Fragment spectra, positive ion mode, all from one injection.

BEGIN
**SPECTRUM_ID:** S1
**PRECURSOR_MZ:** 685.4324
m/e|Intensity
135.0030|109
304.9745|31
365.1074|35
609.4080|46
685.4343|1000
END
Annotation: Ion formula probably C42H63NaO4P+. This ion alone may not settle the call. Observed at 11.3 min.

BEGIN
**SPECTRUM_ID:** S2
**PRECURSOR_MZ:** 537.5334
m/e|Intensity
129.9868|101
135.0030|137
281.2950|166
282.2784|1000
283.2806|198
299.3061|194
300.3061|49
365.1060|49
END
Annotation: [M+H]+ of C34H68N2O2; a weak lead is N-[2-(hexadecanoylamino)ethyl]hexadecanamide, CCCCCCCCCCCCCCCC(=O)NCCNC(=O)CCCCCCCCCCCCCCC or something close to it. This scan alone may not settle the call. Observed at 11.5 min.
Peaks:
  m/z 299.3061 C18H39N2O+
  m/z 282.2784 C18H36NO+
  m/z 281.2950 C18H37N2+
Possible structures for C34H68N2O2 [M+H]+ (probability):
  N-[2-(hexadecanoylamino)ethyl]hexadecanamide, CCCCCCCCCCCCCCCC(=O)NCCNC(=O)CCCCCCCCCCCCCCC 0.61
  something else 0.39

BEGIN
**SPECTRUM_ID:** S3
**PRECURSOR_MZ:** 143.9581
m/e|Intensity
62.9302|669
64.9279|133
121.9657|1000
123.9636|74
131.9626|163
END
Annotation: Reads as inorganic or metal-containing ion. Observed at 11.6 min.

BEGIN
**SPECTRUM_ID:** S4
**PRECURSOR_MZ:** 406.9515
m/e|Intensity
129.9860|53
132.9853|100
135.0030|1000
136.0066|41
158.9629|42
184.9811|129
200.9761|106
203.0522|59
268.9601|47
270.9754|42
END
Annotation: Ranked ion formulas (unconfirmed): C11H8ClN4O7S2+ (score 0.08, explains 86%). Observed at 12.0 min.

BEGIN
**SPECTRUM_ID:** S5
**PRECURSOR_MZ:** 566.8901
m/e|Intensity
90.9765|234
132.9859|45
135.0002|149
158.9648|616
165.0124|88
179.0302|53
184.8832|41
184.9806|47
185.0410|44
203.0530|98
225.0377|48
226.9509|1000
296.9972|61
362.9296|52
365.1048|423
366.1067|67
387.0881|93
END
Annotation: Reads as inorganic or metal-containing ion. This scan alone may not settle the call. Observed at 12.1 min.

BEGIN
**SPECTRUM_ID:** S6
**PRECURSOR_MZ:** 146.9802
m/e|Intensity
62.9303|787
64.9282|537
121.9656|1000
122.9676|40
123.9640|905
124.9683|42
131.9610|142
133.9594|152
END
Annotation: Reads as inorganic or metal-containing ion. Observed at 12.1 min.

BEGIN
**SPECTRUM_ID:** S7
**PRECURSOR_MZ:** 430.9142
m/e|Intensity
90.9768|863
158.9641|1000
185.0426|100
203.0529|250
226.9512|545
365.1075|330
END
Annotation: Reads as salt cluster ion (C6H6O12Na7+). Observed at 12.1 min.

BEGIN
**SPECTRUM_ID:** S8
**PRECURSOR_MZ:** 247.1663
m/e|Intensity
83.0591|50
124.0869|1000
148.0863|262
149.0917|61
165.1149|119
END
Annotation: Ion formula probably C12H19N6+. Observed at 12.2 min.
Peaks:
  m/z 148.0863 C8H10N3+ loss of C4H9N3
  m/z 124.0869 C6H10N3+

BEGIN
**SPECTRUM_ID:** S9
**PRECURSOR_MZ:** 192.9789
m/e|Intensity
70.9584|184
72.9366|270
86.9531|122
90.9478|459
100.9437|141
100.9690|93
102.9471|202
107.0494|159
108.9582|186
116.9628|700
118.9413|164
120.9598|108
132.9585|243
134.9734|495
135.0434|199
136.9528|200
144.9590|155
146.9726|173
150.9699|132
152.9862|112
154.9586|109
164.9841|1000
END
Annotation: Reads as inorganic or metal-containing ion. Observed at 12.4 min.

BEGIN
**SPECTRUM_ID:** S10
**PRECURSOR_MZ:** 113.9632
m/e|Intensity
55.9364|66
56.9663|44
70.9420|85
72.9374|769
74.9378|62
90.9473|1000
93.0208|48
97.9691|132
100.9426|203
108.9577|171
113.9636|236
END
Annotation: Reads as inorganic or metal-containing ion. Observed at 12.4 min.

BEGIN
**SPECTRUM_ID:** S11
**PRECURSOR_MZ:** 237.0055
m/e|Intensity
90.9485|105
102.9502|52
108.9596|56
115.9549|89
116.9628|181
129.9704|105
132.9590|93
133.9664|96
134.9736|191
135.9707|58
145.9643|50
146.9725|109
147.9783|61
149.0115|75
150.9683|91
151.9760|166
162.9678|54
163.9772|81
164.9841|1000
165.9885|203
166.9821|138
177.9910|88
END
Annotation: Reads as inorganic or metal-containing ion. Observed at 12.4 min.

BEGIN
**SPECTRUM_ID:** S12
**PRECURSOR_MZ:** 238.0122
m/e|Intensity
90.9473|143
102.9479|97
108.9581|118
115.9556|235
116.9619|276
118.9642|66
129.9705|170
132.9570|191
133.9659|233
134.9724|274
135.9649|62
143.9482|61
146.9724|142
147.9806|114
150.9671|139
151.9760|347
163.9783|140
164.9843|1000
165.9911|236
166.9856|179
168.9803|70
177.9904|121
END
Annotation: Reads as inorganic or metal-containing ion. Observed at 12.5 min.

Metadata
Source given for the study: food metagenome
Mass spectrometer: maXis
Preparation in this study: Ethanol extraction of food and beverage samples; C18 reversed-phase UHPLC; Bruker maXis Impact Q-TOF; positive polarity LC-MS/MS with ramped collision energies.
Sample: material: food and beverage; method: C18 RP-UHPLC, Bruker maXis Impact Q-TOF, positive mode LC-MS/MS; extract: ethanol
Project: Global Foodomics dataset 3500
Accession: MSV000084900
